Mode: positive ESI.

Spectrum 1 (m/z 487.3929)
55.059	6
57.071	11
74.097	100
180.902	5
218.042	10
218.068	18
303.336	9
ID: Small ions: 74.097 C4H12N+. Ranked ion formulas (unconfirmed): C27H55N2O3S+ (35% of fragment height). tR 730 s.

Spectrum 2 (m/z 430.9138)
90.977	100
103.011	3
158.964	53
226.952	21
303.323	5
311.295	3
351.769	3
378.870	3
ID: Probably not a sample metabolite as such: salt cluster ion, C6H6O12Na7+. tR 730 s.

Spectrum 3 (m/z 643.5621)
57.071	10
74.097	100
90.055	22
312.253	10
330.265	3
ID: Small ions: 90.055 C3H8NO2+, 74.097 C4H12N+. Ranked ion formulas (unconfirmed): C37H75N2O6+ (86% of fragment height). tR 732 s.

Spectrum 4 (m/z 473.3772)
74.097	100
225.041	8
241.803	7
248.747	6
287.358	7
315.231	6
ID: Small ions: 74.097 C4H12N+. Ranked ion formulas (unconfirmed): C26H53N2O3S+ (44% of fragment height). tR 733 s.

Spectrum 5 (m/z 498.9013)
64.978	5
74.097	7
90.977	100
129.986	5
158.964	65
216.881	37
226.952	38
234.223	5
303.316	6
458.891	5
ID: Probably not a sample metabolite as such: salt cluster ion, C7H3O10F6Na6+. tR 734 s.

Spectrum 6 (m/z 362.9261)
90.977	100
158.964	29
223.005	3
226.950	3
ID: Probably not a sample metabolite as such: salt cluster ion, C5H5O10Na6+. tR 737 s.

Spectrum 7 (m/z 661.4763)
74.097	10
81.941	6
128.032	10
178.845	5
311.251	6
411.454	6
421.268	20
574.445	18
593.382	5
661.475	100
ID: C36H66N2NaO7+; most likely C36H66N2O7 as [M+Na]+. No structure assigned. Likely class: Carboxylic acids and derivatives. tR 741 s.
Candidates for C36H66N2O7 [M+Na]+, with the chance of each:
0.50 CC(C)CCCCCCCC=CCCC(=O)OC(CCCCCCCCCCC(C)C)CC(=O)NCC(=O)NC(CO)C(=O)O
0.50 other

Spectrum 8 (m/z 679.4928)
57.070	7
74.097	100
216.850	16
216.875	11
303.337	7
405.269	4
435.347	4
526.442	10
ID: Small ions: 74.097 C4H12N+, 57.070 C4H9+. tR 741 s.

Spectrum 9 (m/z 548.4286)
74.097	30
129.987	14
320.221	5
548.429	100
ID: C31H59NNaO5+; most likely C31H59NO5 as [M+Na]+. No structure assigned. Likely class: Carboxylic acids and derivatives. This ion alone may not settle the call. tR 745 s.

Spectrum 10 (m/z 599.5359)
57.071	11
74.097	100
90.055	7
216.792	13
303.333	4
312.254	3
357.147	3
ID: Small ions: 90.055 C3H8NO2+, 74.097 C4H12N+. Ranked ion formulas (unconfirmed): C35H71N2O5+ (48% of fragment height). tR 748 s.

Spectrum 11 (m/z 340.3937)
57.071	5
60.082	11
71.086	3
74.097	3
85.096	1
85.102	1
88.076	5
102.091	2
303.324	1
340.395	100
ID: Tentative composition C23H50N+. tR 749 s.

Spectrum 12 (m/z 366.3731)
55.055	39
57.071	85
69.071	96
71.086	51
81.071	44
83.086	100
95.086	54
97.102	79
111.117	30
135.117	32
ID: C24H48NO+; most likely C24H47NO as [M+H]+. No structure assigned. Likely class: Fatty Acyls. tR 749 s.

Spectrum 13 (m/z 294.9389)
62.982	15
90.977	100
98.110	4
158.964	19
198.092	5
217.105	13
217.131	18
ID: Reads as inorganic or metal-containing ion. tR 749 s.

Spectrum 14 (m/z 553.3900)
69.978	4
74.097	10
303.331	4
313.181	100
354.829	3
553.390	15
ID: [M+Na]+ of C30H58O5S; probably CCCCCCCCCCCCOC(=O)CCSCCC(=O)OCCCCCCC(O)CCCCC or a near isomer. Likely class: Carboxylic acids and derivatives. This ion alone may not settle the call. tR 750 s.

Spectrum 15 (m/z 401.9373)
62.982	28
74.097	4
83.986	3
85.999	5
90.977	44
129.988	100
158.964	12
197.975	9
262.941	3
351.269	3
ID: Reads as inorganic or metal-containing ion. tR 750 s.

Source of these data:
Source given for the study: environmental samples
Instrument: Q Exactive HF
Study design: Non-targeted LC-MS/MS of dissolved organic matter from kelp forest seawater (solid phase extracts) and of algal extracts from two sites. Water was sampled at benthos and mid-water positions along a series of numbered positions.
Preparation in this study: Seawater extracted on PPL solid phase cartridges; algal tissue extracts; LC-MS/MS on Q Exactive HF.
Run details: extract: PPL solid phase extraction; water position: Mid_water; setting: kelp forest site 2; material: seawater dissolved organic matter
Data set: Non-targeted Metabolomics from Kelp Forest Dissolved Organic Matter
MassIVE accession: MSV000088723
